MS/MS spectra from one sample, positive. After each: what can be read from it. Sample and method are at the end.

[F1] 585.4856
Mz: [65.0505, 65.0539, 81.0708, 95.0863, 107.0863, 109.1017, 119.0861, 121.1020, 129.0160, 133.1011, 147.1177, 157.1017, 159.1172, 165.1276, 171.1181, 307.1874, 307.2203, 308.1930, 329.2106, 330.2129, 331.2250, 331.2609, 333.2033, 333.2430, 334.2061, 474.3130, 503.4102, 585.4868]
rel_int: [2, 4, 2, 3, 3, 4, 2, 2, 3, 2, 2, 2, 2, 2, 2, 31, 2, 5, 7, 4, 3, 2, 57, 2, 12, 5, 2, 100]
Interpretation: Best ion formula, uncertain: C36H66NaO4+. Another ion of the same compound would help confirm this. RT 13.3 min.

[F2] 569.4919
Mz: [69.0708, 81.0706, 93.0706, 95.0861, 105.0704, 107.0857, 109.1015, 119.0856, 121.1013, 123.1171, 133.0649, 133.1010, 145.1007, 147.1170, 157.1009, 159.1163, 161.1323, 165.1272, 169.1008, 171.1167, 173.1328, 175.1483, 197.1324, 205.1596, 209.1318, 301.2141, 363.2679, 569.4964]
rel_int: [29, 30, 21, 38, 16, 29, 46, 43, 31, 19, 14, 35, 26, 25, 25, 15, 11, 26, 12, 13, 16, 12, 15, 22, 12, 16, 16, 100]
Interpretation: Candidate ion formulas, none certain: C38H65O3+ (score 0.66, explains 58%). If right, neutral C38H64O3, [M+H]+. If C38H65O3+: main product ions: 205.1596 C14H21O+, 175.1483 C13H19+, 173.1328 C13H17+, 147.1170 C11H15+, 133.1010 C10H13+, 133.0649 C9H9O+, 123.1171 C9H15+, 121.1013 C9H13+, 119.0856 C9H11+, 109.1015 C8H13+, 107.0857 C8H11+, 105.0704 C8H9+, 95.0861 C7H11+, 93.0706 C7H9+, 81.0706 C6H9+, 69.0708 C5H9+. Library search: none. RT 13.3 min.

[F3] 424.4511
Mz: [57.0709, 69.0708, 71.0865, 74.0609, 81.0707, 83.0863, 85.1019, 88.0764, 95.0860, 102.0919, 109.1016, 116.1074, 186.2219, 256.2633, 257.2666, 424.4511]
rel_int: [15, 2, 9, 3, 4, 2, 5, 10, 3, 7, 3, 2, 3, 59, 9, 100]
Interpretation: C28H58NO+; most likely C28H57NO as [M+H]+. No structure assigned. RT 13.4 min.

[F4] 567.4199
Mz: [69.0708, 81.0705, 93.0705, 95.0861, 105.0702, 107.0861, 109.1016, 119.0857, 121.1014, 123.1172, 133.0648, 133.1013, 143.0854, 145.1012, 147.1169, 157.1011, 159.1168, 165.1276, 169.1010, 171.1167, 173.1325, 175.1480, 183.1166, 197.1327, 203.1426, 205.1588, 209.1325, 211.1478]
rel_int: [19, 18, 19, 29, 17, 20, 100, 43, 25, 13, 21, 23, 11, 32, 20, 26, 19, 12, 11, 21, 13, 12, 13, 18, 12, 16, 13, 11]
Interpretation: C40H55O2+; most likely C40H54O2 as [M+H]+. No structure assigned. Estimated probability 0.83. RT 13.4 min.
Peak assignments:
69.0708 C5H9+
81.0705 C6H9+
93.0705 C7H9+
95.0861 C7H11+
105.0702 C8H9+
107.0861 C8H11+
109.1016 C8H13+
119.0857 C9H11+
121.1014 C9H13+
123.1172 C9H15+
133.0648 C9H9O+
133.1013 C10H13+
143.0854 C11H11+
145.1012 C11H13+
147.1169 C11H15+
157.1011 C12H13+
159.1168 C12H15+
165.1276 C11H17O+
173.1325 C13H17+
197.1327 C15H17+
Ranked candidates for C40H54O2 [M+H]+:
10% Diatoxanthin, CC(C#CC1=C(C)CC(O)CC1(C)C)=CC=CC(C)=CC=CC=C(C)C=CC=C(C)C=CC1=C(C)CC(O)CC1(C)C
90% something else

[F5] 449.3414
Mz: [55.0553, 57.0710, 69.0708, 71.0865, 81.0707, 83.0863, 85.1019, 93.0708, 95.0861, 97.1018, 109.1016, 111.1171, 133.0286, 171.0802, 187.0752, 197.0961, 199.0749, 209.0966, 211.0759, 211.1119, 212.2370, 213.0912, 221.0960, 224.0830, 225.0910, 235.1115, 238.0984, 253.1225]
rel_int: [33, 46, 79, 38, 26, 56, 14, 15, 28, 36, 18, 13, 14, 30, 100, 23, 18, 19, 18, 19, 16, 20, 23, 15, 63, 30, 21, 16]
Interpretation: Ion formula C31H45O2+; adduct and structure open. Estimated probability 0.91. RT 13.5 min.
Peak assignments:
55.0553 C4H7+
57.0710 C4H9+
69.0708 C5H9+
71.0865 C5H11+
81.0707 C6H9+
83.0863 C6H11+
85.1019 C6H13+
93.0708 C7H9+
95.0861 C7H11+
97.1018 C7H13+
109.1016 C8H13+
111.1171 C8H15+
133.0286 C8H5O2+
209.0966 C15H13O+
211.0759 C14H11O2+
213.0912 C14H13O2+

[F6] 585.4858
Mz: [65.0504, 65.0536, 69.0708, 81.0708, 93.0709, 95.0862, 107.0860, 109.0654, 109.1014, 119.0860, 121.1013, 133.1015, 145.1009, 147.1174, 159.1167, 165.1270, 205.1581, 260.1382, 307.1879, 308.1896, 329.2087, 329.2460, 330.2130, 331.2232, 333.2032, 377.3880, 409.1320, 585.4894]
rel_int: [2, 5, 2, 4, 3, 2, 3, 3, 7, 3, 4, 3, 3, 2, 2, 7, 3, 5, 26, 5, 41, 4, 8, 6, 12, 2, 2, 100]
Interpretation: Small ions: 147.1174 C11H15+, 133.1015 C10H13+, 121.1013 C9H13+, 119.0860 C9H11+, 109.1014 C8H13+, 109.0654 C7H9O+, 107.0860 C8H11+, 95.0862 C7H11+, 93.0709 C7H9+, 81.0708 C6H9+, 69.0708 C5H9+. No formula scored well. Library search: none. RT 13.5 min.

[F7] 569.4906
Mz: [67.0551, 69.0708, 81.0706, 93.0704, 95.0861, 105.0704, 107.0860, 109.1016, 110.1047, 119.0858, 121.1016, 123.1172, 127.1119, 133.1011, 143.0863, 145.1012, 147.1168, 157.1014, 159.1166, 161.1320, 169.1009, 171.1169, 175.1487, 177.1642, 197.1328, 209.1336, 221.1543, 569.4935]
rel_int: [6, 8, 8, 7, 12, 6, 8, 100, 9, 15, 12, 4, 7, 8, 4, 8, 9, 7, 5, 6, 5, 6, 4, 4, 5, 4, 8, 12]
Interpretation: Small ions: 121.1016 C9H13+, 119.0858 C9H11+, 109.1016 C8H13+, 107.0860 C8H11+, 105.0704 C8H9+, 95.0861 C7H11+, 93.0704 C7H9+, 81.0706 C6H9+, 69.0708 C5H9+, 67.0551 C5H7+. Candidate ion formulas, none certain: C38H65O3+ (score 0.22, explains 67%). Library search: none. RT 13.5 min.

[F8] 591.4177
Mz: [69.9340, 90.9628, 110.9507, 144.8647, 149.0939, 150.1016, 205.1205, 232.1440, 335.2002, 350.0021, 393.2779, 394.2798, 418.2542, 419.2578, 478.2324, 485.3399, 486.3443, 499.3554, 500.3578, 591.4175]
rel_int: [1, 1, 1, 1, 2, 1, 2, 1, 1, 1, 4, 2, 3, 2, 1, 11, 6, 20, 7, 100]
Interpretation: Ion formula C40H56NaO2+; adduct and structure open. Another ion of the same compound would help confirm this. RT 13.5 min.

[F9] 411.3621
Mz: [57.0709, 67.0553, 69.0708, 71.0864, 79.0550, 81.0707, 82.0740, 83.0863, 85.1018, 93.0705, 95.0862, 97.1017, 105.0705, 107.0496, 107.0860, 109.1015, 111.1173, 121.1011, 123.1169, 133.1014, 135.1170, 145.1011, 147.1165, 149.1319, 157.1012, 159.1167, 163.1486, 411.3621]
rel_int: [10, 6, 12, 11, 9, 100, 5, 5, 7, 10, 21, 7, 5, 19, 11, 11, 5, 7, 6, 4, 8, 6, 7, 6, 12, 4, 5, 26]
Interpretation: C29H47O+; most likely C29H46O as [M+H]+. No structure assigned. Estimated probability 0.81. RT 13.5 min.
Peak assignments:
57.0709 C4H9+
67.0553 C5H7+
69.0708 C5H9+
71.0864 C5H11+
79.0550 C6H7+
81.0707 C6H9+
83.0863 C6H11+
85.1018 C6H13+
93.0705 C7H9+
95.0862 C7H11+
97.1017 C7H13+
105.0705 C8H9+
107.0496 C7H7O+
107.0860 C8H11+
109.1015 C8H13+
111.1173 C8H15+
121.1011 C9H13+
123.1169 C9H15+
135.1170 C10H15+
145.1011 C11H13+
157.1012 C12H13+
159.1167 C12H15+
163.1486 C12H19+
411.3621 C29H47O+ precursor
Ranked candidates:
23% Stigmasta-3,5-dien-7-one, CCC(CCC(C)C1CCC2C3C(=O)C=C4C=CCCC4(C)C3CCC12C)C(C)C as [M+H]+
6% CCC(CCC(C)C1CCC2C3C(=O)C=C4CC(O)CCC4(C)C3CCC12C)C(C)C as [M+H-H2O]+
4% Stigmasta-4,6-dien-3-one, CCC(CCC(C)C1CCC2C3C=CC4=CC(=O)CCC4(C)C3CCC12C)C(C)C as [M+H]+
67% something else

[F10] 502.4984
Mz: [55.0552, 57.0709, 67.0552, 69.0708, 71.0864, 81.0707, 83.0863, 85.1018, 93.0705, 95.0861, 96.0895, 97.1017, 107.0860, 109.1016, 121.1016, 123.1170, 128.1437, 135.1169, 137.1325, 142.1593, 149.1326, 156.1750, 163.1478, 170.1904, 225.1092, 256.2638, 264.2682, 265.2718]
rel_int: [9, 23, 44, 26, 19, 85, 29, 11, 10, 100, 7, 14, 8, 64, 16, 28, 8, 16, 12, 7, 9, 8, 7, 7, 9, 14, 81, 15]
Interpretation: Best ion formula, uncertain: C34H64NO+. Estimated probability 0.56. RT 13.5 min.
Peak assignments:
55.0552 C4H7+
57.0709 C4H9+
67.0552 C5H7+
69.0708 C5H9+
71.0864 C5H11+
81.0707 C6H9+
83.0863 C6H11+
85.1018 C6H13+
93.0705 C7H9+
95.0861 C7H11+
97.1017 C7H13+
107.0860 C8H11+
109.1016 C8H13+
121.1016 C9H13+
123.1170 C9H15+
128.1437 C8H18N+
135.1169 C10H15+
137.1325 C10H17+
142.1593 C9H20N+
149.1326 C11H17+
156.1750 C10H22N+
170.1904 C11H24N+

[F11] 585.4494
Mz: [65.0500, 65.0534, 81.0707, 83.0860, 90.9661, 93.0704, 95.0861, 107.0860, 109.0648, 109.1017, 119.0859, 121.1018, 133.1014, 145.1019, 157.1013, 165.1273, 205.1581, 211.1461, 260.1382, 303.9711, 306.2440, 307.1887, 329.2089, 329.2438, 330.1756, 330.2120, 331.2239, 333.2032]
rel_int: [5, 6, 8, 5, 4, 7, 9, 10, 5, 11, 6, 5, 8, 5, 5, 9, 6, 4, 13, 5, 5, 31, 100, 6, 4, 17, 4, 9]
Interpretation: Small ions: 145.1019 C11H13+, 133.1014 C10H13+, 121.1018 C9H13+, 119.0859 C9H11+, 109.1017 C8H13+, 107.0860 C8H11+, 95.0861 C7H11+, 93.0704 C7H9+, 81.0707 C6H9+. No formula scored well. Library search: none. RT 13.6 min.

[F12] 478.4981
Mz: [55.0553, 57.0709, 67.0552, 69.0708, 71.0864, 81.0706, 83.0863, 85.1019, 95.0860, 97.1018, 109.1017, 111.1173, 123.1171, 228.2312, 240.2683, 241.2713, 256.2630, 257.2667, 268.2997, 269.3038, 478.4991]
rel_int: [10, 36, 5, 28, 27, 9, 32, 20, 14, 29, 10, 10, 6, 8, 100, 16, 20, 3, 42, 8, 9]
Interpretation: Ion formula C32H64NO+; adduct and structure open. Estimated probability 0.99. RT 13.7 min.
Peak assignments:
55.0553 C4H7+
57.0709 C4H9+
67.0552 C5H7+
69.0708 C5H9+
71.0864 C5H11+
81.0706 C6H9+
83.0863 C6H11+
85.1019 C6H13+
95.0860 C7H11+
97.1018 C7H13+
109.1017 C8H13+
111.1173 C8H15+
123.1171 C9H15+
478.4991 C32H64NO+ precursor

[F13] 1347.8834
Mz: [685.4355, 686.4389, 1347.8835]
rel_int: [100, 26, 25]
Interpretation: Best ion formula, uncertain: C84H126NaO8P2+. Another ion of the same compound would help confirm this. Some main peaks are unassigned, so the spectrum may be mixed. RT 13.7 min.

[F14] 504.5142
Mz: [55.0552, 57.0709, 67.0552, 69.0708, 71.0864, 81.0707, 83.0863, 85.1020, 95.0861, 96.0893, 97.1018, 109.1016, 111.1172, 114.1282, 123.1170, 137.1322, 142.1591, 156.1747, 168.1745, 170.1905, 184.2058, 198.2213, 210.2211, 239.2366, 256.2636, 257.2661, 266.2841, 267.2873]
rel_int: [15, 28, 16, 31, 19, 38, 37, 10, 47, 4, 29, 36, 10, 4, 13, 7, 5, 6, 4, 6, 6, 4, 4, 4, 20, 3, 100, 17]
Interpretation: Ion formula C34H66NO+; adduct and structure open. Estimated probability 0.98. RT 13.8 min.
Peak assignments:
55.0552 C4H7+
57.0709 C4H9+
67.0552 C5H7+
69.0708 C5H9+
71.0864 C5H11+
81.0707 C6H9+
83.0863 C6H11+
85.1020 C6H13+
95.0861 C7H11+
97.1018 C7H13+
109.1016 C8H13+
111.1172 C8H15+
123.1170 C9H15+
142.1591 C9H20N+
156.1747 C10H22N+
170.1905 C11H24N+

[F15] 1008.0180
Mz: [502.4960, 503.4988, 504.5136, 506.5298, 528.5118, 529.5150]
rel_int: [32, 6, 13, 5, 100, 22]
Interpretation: Best ion formula, uncertain: C68H131N2O2+. Another ion of the same compound would help confirm this. Some main peaks are unassigned, so the spectrum may be mixed. RT 13.8 min.

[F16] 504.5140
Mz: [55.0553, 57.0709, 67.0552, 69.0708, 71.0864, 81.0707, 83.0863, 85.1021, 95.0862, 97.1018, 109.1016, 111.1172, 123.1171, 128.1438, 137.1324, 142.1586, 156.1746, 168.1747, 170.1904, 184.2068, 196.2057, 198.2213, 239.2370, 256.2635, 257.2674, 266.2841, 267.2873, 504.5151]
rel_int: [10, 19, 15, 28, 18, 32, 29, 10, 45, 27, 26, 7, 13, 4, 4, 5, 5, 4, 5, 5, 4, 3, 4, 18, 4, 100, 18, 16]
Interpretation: Ion formula C34H66NO+; adduct and structure open. Estimated probability 0.98. RT 13.9 min.
Peak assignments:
55.0553 C4H7+
57.0709 C4H9+
67.0552 C5H7+
69.0708 C5H9+
71.0864 C5H11+
81.0707 C6H9+
83.0863 C6H11+
85.1021 C6H13+
95.0862 C7H11+
97.1018 C7H13+
109.1016 C8H13+
111.1172 C8H15+
123.1171 C9H15+
156.1746 C10H22N+
170.1904 C11H24N+
184.2068 C12H26N+
504.5151 C34H66NO+ precursor

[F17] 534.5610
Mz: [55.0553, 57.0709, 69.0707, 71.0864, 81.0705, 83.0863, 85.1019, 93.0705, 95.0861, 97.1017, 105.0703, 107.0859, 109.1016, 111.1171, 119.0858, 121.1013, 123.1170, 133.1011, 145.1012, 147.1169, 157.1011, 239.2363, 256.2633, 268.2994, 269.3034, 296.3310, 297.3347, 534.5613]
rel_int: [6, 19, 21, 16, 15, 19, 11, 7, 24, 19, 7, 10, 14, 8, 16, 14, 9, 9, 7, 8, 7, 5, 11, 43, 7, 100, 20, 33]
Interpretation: Ion formula C36H72NO+; adduct and structure open. Estimated probability 1.00. RT 14.3 min.
Peak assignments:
55.0553 C4H7+
57.0709 C4H9+
69.0707 C5H9+
71.0864 C5H11+
81.0705 C6H9+
83.0863 C6H11+
85.1019 C6H13+
93.0705 C7H9+
95.0861 C7H11+
97.1017 C7H13+
105.0703 C8H9+
107.0859 C8H11+
109.1016 C8H13+
111.1171 C8H15+
119.0858 C9H11+
121.1013 C9H13+
123.1170 C9H15+
133.1011 C10H13+
147.1169 C11H15+
534.5613 C36H72NO+ precursor

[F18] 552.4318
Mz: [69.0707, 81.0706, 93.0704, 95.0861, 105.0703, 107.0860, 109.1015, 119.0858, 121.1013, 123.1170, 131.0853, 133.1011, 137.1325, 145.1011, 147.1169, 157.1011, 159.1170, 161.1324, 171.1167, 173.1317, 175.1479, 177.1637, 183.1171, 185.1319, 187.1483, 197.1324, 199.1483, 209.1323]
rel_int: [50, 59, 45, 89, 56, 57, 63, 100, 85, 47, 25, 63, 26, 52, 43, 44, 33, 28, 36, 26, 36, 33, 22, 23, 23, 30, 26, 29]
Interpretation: Small ions: 123.1170 C9H15+, 121.1013 C9H13+, 119.0858 C9H11+, 109.1015 C8H13+, 107.0860 C8H11+, 105.0703 C8H9+, 95.0861 C7H11+, 93.0704 C7H9+, 81.0706 C6H9+, 69.0707 C5H9+. No formula scored well. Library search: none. RT 14.6 min.

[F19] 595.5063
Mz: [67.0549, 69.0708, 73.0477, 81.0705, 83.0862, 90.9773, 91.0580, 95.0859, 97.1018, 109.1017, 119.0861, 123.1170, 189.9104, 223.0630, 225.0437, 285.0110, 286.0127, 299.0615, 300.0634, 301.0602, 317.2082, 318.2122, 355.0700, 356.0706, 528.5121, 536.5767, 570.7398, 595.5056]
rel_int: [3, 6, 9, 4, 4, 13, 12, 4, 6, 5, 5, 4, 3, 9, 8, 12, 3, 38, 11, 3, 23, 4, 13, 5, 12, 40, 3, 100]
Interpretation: Small ions: 123.1170 C9H15+, 119.0861 C9H11+, 109.1017 C8H13+, 97.1018 C7H13+, 95.0859 C7H11+, 83.0862 C6H11+, 81.0705 C6H9+, 69.0708 C5H9+, 67.0549 C5H7+. No formula scored well. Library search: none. RT 14.6 min.

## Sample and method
Organism or sample type: Desmonostoc muscorum
Acquired on: Q Exactive Focus
Preparation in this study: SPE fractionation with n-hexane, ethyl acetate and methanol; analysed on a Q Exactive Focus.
Study design: Solid-phase extraction fractions of increasing polarity (n-hexane, ethyl acetate, methanol) from the cyanobacterium Desmonostoc muscorum LEGE 12446 were analysed by LC-MS/MS for natural products.
Material: cyanobacterial biomass extract
Method: Q Exactive Focus
Strain: LEGE 12446
Project: Desmonostoc muscorum LEGE 12446
